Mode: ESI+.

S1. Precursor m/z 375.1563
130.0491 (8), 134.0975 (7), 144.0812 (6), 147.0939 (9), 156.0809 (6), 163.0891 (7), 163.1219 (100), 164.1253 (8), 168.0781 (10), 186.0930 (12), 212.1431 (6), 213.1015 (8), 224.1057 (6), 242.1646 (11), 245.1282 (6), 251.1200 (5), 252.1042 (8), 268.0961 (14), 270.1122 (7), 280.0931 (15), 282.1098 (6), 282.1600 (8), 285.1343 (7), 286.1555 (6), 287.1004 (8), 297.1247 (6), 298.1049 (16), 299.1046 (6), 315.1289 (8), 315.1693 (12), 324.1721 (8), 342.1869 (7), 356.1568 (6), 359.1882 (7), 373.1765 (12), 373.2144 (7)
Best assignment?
Small ions: 156.0809 C11H10N+, 144.0812 C10H10N+. tR 185 s.

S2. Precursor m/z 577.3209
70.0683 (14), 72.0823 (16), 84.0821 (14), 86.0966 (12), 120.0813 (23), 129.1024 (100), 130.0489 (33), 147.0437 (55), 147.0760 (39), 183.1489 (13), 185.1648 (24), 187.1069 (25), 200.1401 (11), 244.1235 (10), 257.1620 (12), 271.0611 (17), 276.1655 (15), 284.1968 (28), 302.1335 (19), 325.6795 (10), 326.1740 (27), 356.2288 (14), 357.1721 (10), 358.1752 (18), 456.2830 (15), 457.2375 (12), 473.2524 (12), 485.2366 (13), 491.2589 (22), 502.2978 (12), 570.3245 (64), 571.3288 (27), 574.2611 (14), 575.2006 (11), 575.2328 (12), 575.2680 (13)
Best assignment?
Small ions: 120.0813 C8H10N+, 86.0966 C5H12N+, 84.0821 C5H10N+. Possible markers: 120.0813 (phenylalanine immonium). tR 204 s.

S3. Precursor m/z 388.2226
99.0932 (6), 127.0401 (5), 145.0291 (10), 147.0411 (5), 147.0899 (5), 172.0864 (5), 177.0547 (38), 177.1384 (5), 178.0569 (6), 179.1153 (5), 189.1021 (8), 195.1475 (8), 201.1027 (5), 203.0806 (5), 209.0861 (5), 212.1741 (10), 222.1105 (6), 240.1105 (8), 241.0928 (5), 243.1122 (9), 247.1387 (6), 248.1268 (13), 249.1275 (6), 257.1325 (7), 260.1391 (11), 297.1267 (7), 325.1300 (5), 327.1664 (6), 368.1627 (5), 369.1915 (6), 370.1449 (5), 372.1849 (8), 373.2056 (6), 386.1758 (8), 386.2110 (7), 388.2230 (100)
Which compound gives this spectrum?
Tentative formulas, best first: C21H30N3O4+ (65% of fragment height). tR 186 s.

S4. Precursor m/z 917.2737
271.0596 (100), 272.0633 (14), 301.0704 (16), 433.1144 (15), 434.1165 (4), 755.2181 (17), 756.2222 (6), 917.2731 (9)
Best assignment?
Mass differences fit C6H10O5 to 755.2181. Assigned ions: 301.0704 C16H13O6+, 271.0596 C15H11O5+. Ion C43H49O22+, likely [M]+ of C43H49O22; structure open. Class: Flavonoids. tR 200 s.
Candidates for C43H49O22 [M]+, with the chance of each: Pelargonidin 3-(4'''-feruloylrutinoside)-5-glucoside, COc1cc(C=CC(=O)OC2C(C)OC(OCC3OC(Oc4cc5c(OC6OC(CO)C(O)C(O)C6O)cc(O)cc5[o+]c4-c4ccc(O)cc4)C(O)C(O)C3O)C(O)C2O)ccc1O (27%); none of these (73%)

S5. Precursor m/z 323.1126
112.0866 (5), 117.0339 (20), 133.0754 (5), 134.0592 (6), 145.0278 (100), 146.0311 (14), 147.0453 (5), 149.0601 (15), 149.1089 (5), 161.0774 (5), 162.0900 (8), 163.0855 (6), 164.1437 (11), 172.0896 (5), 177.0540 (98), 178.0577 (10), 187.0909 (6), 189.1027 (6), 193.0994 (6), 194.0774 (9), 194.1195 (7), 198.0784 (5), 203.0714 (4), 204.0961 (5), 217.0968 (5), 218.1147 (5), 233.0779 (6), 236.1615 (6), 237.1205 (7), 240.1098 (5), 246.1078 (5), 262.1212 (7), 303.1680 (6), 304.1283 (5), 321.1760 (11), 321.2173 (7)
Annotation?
Mass differences fit C6H10O4 to 177.0540. Ion formula probably C16H19O7+. This scan alone may not settle the call. tR 182 s.

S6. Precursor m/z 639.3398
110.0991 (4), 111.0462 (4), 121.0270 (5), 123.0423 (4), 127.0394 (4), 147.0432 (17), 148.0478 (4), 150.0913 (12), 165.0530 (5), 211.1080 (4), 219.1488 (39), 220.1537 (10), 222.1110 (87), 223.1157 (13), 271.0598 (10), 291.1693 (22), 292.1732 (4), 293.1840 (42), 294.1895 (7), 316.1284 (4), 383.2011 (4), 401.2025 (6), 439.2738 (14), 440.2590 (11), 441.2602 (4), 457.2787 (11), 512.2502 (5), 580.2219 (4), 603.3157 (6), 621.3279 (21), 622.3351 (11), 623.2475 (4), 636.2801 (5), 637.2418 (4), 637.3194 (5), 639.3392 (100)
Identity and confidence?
Mass differences fit H2O to 621.3279. Ion formula probably C34H47N4O8+. tR 203 s.

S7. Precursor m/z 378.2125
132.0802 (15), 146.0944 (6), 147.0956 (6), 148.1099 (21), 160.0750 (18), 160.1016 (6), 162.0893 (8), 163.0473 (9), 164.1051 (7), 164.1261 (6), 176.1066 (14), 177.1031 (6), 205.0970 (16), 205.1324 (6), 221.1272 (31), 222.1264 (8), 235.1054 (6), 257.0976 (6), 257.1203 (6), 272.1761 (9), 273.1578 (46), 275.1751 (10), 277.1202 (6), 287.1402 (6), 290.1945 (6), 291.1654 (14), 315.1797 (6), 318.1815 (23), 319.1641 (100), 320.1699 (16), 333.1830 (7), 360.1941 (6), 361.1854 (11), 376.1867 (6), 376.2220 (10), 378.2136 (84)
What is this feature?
Mass differences fit NH3 to 361.1854. Ion formula probably C18H28N5O4+. This scan alone may not settle the call. tR 200 s.

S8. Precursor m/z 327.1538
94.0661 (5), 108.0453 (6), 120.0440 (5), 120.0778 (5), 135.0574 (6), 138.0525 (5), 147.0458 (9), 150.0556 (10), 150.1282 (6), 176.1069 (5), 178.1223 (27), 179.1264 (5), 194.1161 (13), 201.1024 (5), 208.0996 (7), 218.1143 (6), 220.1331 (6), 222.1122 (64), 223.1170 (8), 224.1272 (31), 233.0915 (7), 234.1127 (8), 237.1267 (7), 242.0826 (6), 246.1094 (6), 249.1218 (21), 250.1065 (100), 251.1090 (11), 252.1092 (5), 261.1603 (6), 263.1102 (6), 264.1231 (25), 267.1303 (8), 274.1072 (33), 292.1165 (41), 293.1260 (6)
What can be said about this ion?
Mass differences fit H2O + NH3 to 292.1165. Ion formula probably C15H23N2O6+. tR 186 s.

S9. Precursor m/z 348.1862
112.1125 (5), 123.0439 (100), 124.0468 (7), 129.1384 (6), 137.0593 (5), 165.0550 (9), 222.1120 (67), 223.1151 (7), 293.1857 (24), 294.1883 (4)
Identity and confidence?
Small ions: 129.1384 C7H17N2+, 112.1125 C7H14N+. tR 194 s.

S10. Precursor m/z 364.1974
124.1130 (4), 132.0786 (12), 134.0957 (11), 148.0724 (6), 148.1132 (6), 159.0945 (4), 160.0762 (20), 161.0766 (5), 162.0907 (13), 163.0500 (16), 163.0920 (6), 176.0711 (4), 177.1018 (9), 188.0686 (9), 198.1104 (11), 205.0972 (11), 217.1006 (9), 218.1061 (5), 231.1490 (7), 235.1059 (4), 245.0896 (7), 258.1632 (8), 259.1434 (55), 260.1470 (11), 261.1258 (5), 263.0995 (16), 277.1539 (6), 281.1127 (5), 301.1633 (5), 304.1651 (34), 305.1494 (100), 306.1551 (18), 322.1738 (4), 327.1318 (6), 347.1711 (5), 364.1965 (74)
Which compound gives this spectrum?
Peaks explained: 305.1494 C16H21N2O4+, 304.1651 C16H22N3O3+, 259.1434 C15H19N2O2+. Ion C17H26N5O4+, likely [M+H]+ of C17H25N5O4; structure open. tR 205 s.

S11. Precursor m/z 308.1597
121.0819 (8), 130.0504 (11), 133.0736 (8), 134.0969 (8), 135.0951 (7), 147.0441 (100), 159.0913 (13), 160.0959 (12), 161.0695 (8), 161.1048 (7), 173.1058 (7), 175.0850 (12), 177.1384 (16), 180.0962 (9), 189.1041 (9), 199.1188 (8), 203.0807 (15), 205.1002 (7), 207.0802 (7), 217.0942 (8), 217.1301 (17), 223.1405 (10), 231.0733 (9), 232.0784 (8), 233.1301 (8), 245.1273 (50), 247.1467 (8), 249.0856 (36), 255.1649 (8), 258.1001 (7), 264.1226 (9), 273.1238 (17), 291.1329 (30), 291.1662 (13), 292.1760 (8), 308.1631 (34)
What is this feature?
Mass differences fit NH3 to 291.1329, H2O + NH3 to 273.1238, C3H9N to 249.0856. Ion formula probably C15H22N3O4+. tR 189 s.

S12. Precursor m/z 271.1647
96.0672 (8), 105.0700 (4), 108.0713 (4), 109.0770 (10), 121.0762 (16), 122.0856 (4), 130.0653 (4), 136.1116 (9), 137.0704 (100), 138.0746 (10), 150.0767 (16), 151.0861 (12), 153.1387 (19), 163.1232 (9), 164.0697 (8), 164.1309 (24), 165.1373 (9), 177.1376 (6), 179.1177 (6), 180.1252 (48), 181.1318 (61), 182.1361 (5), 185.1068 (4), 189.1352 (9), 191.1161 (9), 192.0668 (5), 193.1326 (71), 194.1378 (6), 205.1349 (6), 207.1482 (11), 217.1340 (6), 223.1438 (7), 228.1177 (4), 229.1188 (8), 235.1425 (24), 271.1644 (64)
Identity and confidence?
Mass differences fit 2 H2O to 235.1425, CH2O2 + H2O to 207.1482. Small ions: 153.1387 C9H17N2+, 109.0770 C6H9N2+. Tentative formulas, best first: C13H23N2O4+ (100% of fragment height). The first would be C13H22N2O4 as [M+H]+. tR 182 s.

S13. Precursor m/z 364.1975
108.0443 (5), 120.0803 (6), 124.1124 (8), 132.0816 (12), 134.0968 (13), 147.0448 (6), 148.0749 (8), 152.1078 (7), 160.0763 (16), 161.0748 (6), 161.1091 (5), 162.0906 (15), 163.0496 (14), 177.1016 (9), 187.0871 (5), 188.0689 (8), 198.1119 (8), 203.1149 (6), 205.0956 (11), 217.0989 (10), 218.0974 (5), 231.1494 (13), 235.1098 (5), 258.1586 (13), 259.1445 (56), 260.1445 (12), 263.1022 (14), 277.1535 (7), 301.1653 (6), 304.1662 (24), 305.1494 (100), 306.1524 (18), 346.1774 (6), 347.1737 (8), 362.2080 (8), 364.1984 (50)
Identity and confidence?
Ion C17H26N5O4+, likely [M+H]+ of C17H25N5O4; structure open. tR 184 s.

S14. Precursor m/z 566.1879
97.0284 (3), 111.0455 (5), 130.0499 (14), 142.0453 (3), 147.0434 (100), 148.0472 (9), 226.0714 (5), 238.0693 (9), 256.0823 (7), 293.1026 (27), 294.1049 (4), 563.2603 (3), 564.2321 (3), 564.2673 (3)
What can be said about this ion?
Fragments: 293.1026 C15H17O6+, 147.0434 C9H7O2+, 130.0499 C5H8NO3+. Ion formula probably C26H32NO13+. tR 191 s.

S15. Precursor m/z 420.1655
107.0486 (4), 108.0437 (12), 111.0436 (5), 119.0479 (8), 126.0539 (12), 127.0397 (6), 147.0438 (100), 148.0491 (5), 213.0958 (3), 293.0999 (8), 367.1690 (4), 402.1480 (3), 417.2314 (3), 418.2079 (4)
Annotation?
Assigned ions: 147.0438 C9H7O2+, 126.0539 C6H8NO2+. Ion formula probably C21H26NO8+. tR 204 s.

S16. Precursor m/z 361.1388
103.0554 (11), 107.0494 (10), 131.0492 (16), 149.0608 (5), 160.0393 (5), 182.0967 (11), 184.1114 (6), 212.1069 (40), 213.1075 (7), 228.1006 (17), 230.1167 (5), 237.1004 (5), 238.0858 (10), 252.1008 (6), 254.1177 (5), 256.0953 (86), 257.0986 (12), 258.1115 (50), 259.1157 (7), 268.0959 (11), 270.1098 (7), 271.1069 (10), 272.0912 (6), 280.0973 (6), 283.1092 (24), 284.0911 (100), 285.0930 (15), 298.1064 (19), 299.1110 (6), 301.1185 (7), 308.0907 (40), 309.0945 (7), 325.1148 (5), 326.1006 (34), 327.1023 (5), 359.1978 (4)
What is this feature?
Mass differences fit H2O + NH3 to 326.1006. Fragment formulas: 326.1006 C18H16NO5+, 308.0907 C18H14NO4+, 284.0911 C16H14NO4+, 258.1115 C15H16NO3+, 256.0953 C15H14NO3+, 212.1069 C14H14NO+. Ion C18H21N2O6+, likely [M+H]+ of C18H20N2O6; structure open. tR 192 s.

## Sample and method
Organism: Solanum tuberosum
Acquired on: maXis
Preparation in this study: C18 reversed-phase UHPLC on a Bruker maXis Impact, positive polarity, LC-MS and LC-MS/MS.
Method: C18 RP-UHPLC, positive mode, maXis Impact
Data set: Food potato 2018
